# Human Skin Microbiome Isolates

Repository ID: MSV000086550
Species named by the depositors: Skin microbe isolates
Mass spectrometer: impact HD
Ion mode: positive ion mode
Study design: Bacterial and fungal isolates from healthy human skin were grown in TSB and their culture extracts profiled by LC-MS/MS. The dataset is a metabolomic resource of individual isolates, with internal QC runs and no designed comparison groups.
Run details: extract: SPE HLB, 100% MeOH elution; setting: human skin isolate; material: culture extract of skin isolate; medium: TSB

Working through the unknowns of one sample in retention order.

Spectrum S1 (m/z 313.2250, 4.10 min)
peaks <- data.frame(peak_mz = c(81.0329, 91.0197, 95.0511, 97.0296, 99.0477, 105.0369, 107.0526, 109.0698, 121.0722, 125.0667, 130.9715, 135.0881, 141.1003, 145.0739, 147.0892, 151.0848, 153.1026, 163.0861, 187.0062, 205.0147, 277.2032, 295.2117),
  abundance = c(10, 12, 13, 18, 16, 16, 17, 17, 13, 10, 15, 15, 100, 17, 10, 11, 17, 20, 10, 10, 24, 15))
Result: Precursor loses 2 H2O to 277.2032. By mass alone: 153.1026 C8H13N2O+. Formula: undetermined. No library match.

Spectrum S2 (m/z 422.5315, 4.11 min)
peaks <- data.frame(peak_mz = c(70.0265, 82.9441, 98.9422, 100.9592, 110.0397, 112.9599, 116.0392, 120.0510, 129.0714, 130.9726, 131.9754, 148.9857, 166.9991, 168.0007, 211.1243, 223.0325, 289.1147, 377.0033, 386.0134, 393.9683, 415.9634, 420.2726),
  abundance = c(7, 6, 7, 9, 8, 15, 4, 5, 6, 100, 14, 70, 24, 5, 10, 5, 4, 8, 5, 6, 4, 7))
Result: Likely inorganic or metal-containing ion. Confidence 0.80.

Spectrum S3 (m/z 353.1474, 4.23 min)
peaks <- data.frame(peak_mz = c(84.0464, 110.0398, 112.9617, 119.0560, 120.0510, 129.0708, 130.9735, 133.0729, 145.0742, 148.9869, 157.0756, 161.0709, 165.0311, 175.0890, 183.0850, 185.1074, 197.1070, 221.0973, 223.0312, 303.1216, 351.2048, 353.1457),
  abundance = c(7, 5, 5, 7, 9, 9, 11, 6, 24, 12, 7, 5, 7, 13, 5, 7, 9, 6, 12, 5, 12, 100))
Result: Tentative composition C18H22N2NaO4+. This scan alone may not settle the call.

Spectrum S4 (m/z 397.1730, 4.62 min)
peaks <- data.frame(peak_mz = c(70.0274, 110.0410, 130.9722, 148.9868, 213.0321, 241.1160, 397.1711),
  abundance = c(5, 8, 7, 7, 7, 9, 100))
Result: Tentative composition C20H26N2NaO5+. This scan alone may not settle the call.

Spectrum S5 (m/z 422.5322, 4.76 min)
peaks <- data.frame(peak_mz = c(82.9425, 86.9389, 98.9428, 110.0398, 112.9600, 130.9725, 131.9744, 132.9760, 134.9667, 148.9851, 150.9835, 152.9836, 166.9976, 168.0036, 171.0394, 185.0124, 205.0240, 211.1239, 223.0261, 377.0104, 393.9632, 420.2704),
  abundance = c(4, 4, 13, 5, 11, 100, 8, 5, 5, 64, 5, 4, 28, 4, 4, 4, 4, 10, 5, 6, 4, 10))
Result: Likely inorganic or metal-containing ion. Confidence 0.80.

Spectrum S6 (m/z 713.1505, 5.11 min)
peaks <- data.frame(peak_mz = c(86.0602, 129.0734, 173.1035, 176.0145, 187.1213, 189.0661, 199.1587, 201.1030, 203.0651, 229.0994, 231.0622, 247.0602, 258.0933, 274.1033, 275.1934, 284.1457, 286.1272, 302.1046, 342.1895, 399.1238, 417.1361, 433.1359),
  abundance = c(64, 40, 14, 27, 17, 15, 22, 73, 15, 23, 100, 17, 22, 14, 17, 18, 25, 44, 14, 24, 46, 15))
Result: By mass alone: 173.1035 C6H13N4O2+, 86.0602 C4H8NO+. Formula: undetermined. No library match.

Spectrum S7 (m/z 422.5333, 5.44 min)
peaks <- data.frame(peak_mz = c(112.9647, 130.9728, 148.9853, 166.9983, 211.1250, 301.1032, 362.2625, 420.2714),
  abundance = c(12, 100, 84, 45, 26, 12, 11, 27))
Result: Likely inorganic or metal-containing ion. Confidence 0.80.

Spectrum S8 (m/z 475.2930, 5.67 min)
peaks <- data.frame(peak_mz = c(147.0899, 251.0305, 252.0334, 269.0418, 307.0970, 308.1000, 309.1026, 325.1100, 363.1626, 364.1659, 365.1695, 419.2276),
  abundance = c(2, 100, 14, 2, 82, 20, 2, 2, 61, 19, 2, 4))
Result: Tentative composition C26H35N8O+. Another ion of the same compound would help confirm this. Much of the strong signal is not assigned to this ion.
